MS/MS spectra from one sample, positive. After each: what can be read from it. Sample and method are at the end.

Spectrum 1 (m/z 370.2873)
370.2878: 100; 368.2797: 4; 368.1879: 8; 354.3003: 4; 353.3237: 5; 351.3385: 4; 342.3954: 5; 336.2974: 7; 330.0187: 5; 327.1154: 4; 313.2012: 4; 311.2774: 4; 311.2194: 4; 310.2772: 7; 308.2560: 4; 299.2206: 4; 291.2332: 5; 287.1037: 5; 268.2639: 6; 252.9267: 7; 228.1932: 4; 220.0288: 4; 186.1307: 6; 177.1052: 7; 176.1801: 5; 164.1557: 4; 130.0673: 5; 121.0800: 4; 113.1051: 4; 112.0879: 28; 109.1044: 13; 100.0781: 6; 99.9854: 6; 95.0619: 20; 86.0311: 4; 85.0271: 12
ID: Precursor loses H2S to 336.2974. Small ions: 95.0619 C5H7N2+. It comes off at 5.4 min.

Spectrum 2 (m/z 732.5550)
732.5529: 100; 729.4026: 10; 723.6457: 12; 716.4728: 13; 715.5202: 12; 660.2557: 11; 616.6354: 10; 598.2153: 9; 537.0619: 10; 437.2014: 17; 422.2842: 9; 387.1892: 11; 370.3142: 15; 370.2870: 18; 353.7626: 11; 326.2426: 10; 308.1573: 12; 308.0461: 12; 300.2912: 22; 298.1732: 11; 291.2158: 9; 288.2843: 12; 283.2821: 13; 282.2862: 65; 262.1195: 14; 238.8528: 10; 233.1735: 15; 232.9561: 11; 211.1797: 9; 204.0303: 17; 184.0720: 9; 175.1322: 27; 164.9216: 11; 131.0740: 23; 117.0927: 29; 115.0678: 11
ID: Ion formula probably C36H78NO13+. This scan alone may not settle the call. It comes off at 5.4 min.

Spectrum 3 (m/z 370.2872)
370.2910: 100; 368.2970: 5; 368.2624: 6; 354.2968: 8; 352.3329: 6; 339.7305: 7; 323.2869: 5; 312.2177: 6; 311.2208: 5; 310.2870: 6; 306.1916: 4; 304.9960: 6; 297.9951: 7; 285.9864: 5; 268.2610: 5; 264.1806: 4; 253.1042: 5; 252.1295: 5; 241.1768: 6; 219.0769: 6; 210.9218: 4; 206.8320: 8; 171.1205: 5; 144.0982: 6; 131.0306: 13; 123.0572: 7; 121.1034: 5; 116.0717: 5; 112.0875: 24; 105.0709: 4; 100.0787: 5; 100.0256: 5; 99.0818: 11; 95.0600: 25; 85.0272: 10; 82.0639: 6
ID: Small ions: 116.0717 C5H10NO2+, 105.0709 C8H9+, 99.0818 C6H11O+. It comes off at 5.4 min.

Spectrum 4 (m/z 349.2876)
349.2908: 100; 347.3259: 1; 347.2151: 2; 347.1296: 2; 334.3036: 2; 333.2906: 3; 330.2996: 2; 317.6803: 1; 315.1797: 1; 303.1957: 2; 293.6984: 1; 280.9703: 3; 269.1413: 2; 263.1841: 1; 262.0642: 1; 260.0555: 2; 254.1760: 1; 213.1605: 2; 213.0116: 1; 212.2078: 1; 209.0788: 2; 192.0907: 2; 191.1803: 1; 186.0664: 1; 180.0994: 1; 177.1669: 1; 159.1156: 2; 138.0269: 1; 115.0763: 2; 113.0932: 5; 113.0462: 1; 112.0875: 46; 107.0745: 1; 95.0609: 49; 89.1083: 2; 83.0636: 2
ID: Formula candidates: C21H37N2O2+ 0.14. Small ions: 95.0609 C5H7N2+. It comes off at 5.5 min.

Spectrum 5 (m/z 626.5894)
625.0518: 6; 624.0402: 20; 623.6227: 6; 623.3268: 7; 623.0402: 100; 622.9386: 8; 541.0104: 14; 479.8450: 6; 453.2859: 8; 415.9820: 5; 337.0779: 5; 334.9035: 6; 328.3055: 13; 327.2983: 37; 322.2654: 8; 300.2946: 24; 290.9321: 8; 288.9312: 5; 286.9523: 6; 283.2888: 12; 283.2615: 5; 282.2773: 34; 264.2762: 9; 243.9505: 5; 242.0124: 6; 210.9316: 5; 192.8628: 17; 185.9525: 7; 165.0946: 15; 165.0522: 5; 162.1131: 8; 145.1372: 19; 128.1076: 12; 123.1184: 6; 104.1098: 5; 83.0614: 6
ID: Small ions: 123.1184 C9H15+, 83.0614 C4H7N2+. It comes off at 5.5 min.

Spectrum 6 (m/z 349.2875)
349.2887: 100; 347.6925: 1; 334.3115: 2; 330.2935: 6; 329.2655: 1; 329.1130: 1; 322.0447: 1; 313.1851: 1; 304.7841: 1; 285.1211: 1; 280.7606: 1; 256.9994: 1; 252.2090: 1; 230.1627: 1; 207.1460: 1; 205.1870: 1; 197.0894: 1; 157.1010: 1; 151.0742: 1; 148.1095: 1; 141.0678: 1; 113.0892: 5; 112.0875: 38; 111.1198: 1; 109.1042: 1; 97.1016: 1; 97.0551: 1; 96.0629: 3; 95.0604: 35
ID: Formula candidates: C21H37N2O2+ 0.21. Small ions: 95.0604 C5H7N2+. It comes off at 5.5 min.

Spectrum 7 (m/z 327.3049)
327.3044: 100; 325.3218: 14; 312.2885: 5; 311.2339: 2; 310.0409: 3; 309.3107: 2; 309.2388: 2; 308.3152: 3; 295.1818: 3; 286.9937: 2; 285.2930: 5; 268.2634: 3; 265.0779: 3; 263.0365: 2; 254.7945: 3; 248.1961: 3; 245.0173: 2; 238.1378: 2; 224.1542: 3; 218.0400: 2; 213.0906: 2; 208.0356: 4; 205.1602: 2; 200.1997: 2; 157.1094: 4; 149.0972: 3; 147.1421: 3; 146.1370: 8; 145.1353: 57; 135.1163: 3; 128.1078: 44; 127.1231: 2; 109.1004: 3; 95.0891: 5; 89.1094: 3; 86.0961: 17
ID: Small ions: 86.0961 C5H12N+. It comes off at 5.5 min.

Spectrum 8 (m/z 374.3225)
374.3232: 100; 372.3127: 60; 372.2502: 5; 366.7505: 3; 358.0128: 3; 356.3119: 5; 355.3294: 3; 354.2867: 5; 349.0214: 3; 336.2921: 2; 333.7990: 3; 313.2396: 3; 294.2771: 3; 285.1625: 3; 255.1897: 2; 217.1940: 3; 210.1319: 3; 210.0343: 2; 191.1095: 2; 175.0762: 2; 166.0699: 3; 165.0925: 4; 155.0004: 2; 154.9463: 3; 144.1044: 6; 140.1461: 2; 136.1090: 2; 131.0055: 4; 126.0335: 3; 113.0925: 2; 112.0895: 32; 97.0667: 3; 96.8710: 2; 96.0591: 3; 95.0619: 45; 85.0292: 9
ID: Small ions: 95.0619 C5H7N2+, 85.0292 C4H5O2+. It comes off at 5.5 min.

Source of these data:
Source: Homo sapiens
MS platform: impact
Study design: Fecal metabolomics of healthy rural infants sampled repeatedly over a series of study visits in a legume supplementation study. The design supports comparing metabolite profiles across study days within the same infants.
Run details: time: day 2; clinical group: healthy; extract: ethanol-water (9:1); method: C18 reverse phase, ESI positive, Maxis Impact HD; material: feces
Title: Malawi Legume Study
Accession: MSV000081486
